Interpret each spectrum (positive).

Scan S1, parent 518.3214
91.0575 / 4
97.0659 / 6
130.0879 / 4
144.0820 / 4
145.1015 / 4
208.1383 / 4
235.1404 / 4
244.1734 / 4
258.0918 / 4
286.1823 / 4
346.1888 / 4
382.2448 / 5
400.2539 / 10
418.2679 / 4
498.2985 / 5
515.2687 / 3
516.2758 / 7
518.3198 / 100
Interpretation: Fragments with one fitting formula: 145.1015 C11H13+, 144.0820 C10H10N+, 97.0659 C6H9O+. No formula scored well. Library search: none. tR 4.6 min.

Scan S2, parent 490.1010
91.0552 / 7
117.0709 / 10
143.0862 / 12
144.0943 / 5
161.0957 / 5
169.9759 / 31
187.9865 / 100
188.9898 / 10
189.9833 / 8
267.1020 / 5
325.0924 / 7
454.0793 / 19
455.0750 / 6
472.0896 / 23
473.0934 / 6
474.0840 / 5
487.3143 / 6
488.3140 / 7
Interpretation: Mass differences fit H2O to 472.0896, 2 H2O to 454.0793. Fragments with one fitting formula: 143.0862 C11H11+, 117.0709 C9H9+, 91.0552 C7H7+. Ranked ion formulas (unconfirmed): C19H24NO12S+, score 0.25. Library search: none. tR 4.7 min.

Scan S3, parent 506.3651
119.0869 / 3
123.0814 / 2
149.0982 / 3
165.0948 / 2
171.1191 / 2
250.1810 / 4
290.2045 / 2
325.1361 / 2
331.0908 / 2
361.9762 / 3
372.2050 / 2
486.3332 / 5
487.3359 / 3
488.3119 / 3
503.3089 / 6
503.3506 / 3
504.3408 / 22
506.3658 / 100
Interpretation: Fragments with one fitting formula: 123.0814 C8H11O+, 119.0869 C9H11+. No formula scored well. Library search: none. tR 5.0 min.

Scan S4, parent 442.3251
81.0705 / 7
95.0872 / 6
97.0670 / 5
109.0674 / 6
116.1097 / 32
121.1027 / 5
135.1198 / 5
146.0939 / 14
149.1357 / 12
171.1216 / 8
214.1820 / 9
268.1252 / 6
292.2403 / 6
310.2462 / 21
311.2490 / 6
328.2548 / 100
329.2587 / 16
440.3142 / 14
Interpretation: Fragments with one fitting formula: 121.1027 C9H13+, 81.0705 C6H9+. No formula scored well. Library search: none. tR 5.1 min.

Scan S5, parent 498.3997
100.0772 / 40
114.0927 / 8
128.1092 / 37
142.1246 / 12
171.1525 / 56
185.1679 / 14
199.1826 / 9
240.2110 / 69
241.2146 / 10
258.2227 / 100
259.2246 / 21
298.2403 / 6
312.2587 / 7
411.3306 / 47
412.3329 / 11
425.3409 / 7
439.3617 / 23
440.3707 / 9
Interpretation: Fragments with one fitting formula: 114.0927 C6H12NO+, 100.0772 C5H10NO+. No formula scored well. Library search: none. tR 5.1 min.

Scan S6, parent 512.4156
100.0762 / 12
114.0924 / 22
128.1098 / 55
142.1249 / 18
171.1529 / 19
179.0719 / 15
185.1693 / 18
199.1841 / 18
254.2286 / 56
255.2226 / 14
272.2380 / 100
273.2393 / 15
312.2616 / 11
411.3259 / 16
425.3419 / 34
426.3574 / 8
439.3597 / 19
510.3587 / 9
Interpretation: Fragments with one fitting formula: 114.0924 C6H12NO+. No formula scored well. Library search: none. tR 5.4 min.

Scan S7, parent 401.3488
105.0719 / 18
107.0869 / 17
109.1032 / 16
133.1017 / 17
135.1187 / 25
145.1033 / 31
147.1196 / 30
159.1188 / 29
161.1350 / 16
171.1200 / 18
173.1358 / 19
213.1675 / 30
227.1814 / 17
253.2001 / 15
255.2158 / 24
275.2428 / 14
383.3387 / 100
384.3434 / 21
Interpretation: Mass differences fit H2O to 383.3387. Fragments with one fitting formula: 133.1017 C10H13+, 107.0869 C8H11+. No formula scored well. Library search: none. tR 5.5 min.

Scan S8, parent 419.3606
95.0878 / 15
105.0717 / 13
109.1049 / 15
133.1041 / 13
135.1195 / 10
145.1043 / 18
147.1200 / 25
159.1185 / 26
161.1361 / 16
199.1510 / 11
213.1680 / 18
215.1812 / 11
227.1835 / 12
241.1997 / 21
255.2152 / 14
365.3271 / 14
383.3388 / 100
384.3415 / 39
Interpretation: Mass differences fit 2 H2O to 383.3388, 3 H2O to 365.3271. No formula scored well. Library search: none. tR 5.5 min.

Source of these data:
Sample origin: Ceratotherium simum simum
Acquired on: maXis
Preparation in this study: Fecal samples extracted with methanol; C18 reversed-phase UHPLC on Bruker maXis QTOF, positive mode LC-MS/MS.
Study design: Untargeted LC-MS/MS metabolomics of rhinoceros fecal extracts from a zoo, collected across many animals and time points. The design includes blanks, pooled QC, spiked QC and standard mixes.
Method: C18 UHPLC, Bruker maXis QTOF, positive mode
Extract: methanol
Material: feces
Title: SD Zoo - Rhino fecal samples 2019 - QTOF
